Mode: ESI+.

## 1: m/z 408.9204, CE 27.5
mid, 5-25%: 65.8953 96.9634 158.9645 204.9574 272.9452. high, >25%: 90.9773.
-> Likely inorganic or metal-containing ion. RT = 1968 s

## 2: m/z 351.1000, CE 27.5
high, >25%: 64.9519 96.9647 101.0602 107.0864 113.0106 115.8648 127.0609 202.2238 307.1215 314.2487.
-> The ion is C19H20KO4+. This ion alone may not settle the call. Much of the strong signal is not assigned to this ion. RT = 1967 s

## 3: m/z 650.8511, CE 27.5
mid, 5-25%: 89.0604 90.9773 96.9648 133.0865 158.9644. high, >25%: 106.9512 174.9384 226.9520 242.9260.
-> Likely inorganic or metal-containing ion. RT = 1963 s

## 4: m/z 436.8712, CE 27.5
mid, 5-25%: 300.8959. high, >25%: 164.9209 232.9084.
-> Likely inorganic or metal-containing ion. RT = 1962 s

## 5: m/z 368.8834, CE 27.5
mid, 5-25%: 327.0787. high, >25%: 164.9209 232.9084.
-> Likely inorganic or metal-containing ion. RT = 1962 s

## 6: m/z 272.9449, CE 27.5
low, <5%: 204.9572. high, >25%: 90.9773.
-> Likely inorganic or metal-containing ion. A better scan would help confirm this. The spectrum may be mixed. RT = 1966 s

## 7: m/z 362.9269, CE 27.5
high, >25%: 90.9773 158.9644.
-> Likely salt cluster ion: C5H5O10Na6+. RT = 1967 s

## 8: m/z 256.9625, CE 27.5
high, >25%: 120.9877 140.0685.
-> Likely inorganic or metal-containing ion. RT = 1963 s

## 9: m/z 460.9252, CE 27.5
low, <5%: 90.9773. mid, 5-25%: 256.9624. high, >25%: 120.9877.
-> Likely inorganic or metal-containing ion. RT = 1961 s

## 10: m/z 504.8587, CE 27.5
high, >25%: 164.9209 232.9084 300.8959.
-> Likely inorganic or metal-containing ion. RT = 1962 s

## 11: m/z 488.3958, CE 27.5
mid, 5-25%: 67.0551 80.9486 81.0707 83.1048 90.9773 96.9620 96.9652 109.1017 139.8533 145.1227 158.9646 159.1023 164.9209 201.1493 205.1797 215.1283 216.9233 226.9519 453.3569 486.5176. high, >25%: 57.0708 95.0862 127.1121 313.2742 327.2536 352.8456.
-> Best ion formula, uncertain: C27H54NO6+. RT = 1968 s.
Peak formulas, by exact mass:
  327.2536: C19H35O4+
  313.2742: C19H37O3+
  215.1283: C11H19O4+
  205.1797: C11H25O3+
  201.1493: C11H21O3+
  159.1023: C8H15O3+
  145.1227: C8H17O2+
  127.1121: C8H15O+
  109.1017: C8H13+
  95.0862: C7H11+
  81.0707: C6H9+
  67.0551: C5H7+
  57.0708: C4H9+

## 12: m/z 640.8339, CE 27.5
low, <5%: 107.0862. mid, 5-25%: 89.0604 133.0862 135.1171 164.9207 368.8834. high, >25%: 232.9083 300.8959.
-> Small ions: 135.1171 C10H15+, 133.0862 C6H13O3+, 89.0604 C4H9O2+. Formula: undetermined. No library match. RT = 1963 s

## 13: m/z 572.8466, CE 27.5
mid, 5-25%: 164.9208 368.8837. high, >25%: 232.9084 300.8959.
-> Likely inorganic or metal-containing ion. RT = 1963 s

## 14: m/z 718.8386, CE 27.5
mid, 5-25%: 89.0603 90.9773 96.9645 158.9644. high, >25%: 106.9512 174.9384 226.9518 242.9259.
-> Likely salt cluster ion: C10O10F15Na5K+. RT = 1964 s

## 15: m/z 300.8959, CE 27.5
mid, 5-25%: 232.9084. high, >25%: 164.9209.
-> Likely inorganic or metal-containing ion. RT = 1962 s

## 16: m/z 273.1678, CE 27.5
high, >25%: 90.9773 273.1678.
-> The ion is C12H26NaO5+. This ion alone may not settle the call. The spectrum may be mixed. RT = 1964 s

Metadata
Sample origin: Homo sapiens
Mass spectrometer: Thermo Q Exactive Orbitrap
Sample metadata: extract: acetonitrile phase (polar lipids); clinical group: healthy; material: adipose tissue; sample source: Abdominal WAT; chromatography: Reversed phase; Thermo Accucore C18 (150 x 2.1mm,2.6um); extraction phase: ACN
Data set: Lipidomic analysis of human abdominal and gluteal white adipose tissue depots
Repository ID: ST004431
